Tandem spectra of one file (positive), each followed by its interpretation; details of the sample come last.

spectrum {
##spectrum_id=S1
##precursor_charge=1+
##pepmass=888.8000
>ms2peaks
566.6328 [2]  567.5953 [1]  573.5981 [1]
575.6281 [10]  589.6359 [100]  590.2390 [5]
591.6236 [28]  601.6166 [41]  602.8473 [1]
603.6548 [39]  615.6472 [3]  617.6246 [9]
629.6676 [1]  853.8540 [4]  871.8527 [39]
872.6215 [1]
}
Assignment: Composition C56H106NO6+; not identified further. This scan alone may not settle the call. Retention 4210 s.

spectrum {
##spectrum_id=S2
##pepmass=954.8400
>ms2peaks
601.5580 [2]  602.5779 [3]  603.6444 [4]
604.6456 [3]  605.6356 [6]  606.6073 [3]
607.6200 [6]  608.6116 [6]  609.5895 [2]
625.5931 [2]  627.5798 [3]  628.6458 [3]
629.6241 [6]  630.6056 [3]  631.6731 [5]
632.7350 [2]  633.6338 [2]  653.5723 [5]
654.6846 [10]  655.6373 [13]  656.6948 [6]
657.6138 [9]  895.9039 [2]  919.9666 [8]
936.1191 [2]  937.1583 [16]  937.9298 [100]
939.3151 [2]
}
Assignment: Tentative composition C61H112NO6+. This scan alone may not settle the call. Much of the strong signal is not assigned to this ion. Retention 4211 s.

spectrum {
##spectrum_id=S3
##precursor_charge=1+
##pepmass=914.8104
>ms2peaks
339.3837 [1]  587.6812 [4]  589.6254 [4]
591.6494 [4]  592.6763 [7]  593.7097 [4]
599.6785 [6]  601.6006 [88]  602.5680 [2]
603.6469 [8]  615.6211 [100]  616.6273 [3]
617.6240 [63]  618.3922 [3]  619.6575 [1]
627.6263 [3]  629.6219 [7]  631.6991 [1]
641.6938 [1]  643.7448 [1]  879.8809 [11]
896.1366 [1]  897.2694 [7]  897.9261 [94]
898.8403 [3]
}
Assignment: Tentative composition C58H108NO6+. Retention 4218 s.

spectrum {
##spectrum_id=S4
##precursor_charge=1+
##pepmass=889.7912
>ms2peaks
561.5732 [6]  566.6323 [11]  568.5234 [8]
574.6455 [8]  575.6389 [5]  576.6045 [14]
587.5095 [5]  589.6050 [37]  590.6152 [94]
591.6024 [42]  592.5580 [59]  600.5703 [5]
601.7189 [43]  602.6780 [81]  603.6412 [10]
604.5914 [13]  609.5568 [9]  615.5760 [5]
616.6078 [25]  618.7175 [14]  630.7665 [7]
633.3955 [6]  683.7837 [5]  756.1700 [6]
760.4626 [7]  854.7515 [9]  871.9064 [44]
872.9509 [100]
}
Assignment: Tentative composition C55H105N2O6+. This ion alone may not settle the call. Retention 4203 s.

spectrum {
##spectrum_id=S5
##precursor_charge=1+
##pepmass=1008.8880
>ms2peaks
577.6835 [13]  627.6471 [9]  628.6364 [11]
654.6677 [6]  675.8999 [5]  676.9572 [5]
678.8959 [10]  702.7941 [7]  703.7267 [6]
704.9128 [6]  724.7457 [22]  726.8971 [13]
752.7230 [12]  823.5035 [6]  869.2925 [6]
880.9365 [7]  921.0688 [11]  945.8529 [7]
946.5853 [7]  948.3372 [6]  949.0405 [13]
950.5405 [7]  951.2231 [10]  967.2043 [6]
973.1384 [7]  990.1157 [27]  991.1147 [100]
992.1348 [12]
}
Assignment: Tentative composition C65H118NO6+. Retention 4220 s.

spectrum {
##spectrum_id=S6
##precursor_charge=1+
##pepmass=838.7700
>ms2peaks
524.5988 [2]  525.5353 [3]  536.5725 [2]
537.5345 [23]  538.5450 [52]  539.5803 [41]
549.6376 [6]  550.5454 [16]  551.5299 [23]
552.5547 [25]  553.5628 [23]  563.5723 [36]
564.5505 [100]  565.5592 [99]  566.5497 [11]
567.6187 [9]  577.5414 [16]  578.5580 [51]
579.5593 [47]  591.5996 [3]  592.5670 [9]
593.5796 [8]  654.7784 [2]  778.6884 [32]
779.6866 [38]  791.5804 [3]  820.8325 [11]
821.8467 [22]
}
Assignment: Tentative composition C52H102NO6+. The selected precursor is its M+2 isotope peak. Retention 4210 s.

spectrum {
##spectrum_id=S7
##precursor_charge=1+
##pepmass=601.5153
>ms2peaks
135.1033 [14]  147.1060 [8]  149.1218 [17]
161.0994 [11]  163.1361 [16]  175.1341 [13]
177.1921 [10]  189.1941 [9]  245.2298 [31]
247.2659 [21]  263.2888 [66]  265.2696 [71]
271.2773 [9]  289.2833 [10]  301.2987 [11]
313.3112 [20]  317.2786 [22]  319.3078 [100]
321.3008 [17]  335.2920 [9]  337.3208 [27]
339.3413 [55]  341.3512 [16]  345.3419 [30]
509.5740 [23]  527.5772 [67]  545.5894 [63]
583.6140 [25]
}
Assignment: Tentative composition C39H69O4+. Much of the strong signal is not assigned to this ion. Retention 4215 s.

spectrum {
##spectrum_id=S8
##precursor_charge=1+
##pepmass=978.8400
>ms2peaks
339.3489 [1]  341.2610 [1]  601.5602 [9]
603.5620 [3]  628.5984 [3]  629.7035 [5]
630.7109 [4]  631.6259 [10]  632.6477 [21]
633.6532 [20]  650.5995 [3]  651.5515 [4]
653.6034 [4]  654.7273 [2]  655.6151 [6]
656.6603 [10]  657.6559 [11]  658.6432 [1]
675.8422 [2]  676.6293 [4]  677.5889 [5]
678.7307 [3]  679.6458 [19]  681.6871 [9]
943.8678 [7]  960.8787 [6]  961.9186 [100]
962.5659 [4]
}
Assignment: Tentative composition C63H112NO6+. Much of the strong signal is not assigned to this ion. Retention 4218 s.

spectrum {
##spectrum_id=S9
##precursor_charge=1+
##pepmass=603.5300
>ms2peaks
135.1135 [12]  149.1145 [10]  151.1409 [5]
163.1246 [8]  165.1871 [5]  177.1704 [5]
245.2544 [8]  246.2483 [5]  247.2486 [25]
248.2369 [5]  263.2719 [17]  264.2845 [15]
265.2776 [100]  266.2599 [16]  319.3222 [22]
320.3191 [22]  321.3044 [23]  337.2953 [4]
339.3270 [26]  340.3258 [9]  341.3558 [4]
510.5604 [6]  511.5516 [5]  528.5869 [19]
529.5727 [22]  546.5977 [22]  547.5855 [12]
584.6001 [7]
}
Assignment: Tentative composition C39H71O4+. Much of the strong signal is not assigned to this ion. Retention 4201 s.

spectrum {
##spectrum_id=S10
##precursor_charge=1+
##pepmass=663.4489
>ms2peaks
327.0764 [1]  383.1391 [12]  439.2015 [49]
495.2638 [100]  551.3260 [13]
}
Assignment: Likely Tris(2,4-di-tert-butylphenyl)phosphate, CC(C)(C)c1ccc(OP(=O)(Oc2ccc(C(C)(C)C)cc2C(C)(C)C)Oc2ccc(C(C)(C)C)cc2C(C)(C)C)c(C(C)(C)C)c1 or a close isomer (C42H63O4P, [M+H]+). Likely class: Organic phosphoric acids and derivatives. Retention 4219 s.
Candidates for C42H63O4P [M+H]+, with the chance of each: Tris(2,4-di-tert-butylphenyl)phosphate, CC(C)(C)c1ccc(OP(=O)(Oc2ccc(C(C)(C)C)cc2C(C)(C)C)Oc2ccc(C(C)(C)C)cc2C(C)(C)C)c(C(C)(C)C)c1, p=43%; tris(3,5-ditert-butylphenyl) phosphate, CC(C)(C)c1cc(OP(=O)(Oc2cc(C(C)(C)C)cc(C(C)(C)C)c2)Oc2cc(C(C)(C)C)cc(C(C)(C)C)c2)cc(C(C)(C)C)c1, p=3%; not listed, p=54%
Annotated peaks: 383.1391 C22H24O4P+; 439.2015 C26H32O4P+; 495.2638 C30H40O4P+; 551.3260 C34H48O4P+

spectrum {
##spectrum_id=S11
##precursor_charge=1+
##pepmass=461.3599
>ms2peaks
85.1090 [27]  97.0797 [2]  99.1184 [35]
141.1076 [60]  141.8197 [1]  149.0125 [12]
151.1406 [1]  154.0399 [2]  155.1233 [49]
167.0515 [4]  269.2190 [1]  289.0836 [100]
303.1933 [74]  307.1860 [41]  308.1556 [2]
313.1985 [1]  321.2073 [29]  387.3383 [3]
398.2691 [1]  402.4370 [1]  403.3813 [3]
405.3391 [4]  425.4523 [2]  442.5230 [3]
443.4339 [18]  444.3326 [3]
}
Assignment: Tentative composition C29H49O4+. This scan alone may not settle the call. Much of the strong signal is not assigned to this ion. Retention 4218 s.

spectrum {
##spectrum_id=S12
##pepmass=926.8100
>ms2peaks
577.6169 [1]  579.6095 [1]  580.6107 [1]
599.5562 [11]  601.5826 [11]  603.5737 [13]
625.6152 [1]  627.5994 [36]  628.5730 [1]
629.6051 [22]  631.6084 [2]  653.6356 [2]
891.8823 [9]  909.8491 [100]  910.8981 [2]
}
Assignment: Composition C59H108NO6+; not identified further. This scan alone may not settle the call. Much of the strong signal is not assigned to this ion. Retention 4209 s.

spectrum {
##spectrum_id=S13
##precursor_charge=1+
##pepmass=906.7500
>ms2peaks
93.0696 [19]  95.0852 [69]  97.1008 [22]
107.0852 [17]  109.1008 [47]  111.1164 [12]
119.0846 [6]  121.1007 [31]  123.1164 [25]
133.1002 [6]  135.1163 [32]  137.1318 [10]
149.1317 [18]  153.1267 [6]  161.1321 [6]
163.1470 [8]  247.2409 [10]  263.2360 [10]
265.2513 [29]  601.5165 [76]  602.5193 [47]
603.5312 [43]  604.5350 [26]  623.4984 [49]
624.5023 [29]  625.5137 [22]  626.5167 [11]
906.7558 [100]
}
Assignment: Tentative composition C58H100NO6+. This scan alone may not settle the call. Retention 4204 s.
Annotated peaks: 93.0696 C7H9+; 95.0852 C7H11+; 97.1008 C7H13+; 107.0852 C8H11+; 109.1008 C8H13+; 111.1164 C8H15+; 119.0846 C9H11+; 121.1007 C9H13+; 123.1164 C9H15+; 133.1002 C10H13+; 135.1163 C10H15+; 137.1318 C10H17+; 149.1317 C11H17+; 153.1267 C10H17O+; 161.1321 C12H17+; 163.1470 C12H19+; 247.2409 C18H31+; 263.2360 C18H31O+; 265.2513 C18H33O+; 601.5165 C39H69O4+; 603.5312 C39H71O4+; 623.4984 C41H67O4+; 625.5137 C41H69O4+; 906.7558 C58H100NO6+ (precursor)

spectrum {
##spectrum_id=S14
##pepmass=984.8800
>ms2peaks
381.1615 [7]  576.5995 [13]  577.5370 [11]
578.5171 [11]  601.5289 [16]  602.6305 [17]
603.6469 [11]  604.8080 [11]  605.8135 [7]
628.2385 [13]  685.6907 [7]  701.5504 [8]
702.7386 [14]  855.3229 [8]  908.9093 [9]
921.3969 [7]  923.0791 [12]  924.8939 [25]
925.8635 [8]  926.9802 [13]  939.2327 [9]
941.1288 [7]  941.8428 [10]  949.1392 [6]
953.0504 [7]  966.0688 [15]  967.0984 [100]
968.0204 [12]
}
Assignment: Tentative composition C63H116NO6+. The selected precursor is its M+2 isotope peak. Retention 4207 s.

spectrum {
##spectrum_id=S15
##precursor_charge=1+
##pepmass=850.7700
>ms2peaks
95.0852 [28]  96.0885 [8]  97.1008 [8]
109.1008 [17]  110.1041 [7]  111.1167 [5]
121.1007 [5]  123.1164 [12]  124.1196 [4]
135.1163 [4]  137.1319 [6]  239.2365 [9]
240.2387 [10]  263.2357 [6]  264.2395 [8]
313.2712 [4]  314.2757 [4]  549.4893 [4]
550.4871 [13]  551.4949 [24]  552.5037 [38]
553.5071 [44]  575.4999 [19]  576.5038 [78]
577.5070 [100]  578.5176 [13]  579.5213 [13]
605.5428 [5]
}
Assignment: Tentative composition C53H102NO6+. Likely class: Glycerolipids. The selected precursor is its M+2 isotope peak. Retention 4200 s.

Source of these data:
Species: Mus musculus
Instrument: LTQ Orbitrap Velos
Material: lung
Time: 1 days
Method: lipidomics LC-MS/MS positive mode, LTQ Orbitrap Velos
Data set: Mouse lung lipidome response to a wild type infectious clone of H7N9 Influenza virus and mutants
Tags: omics, lipidomics, H7N9
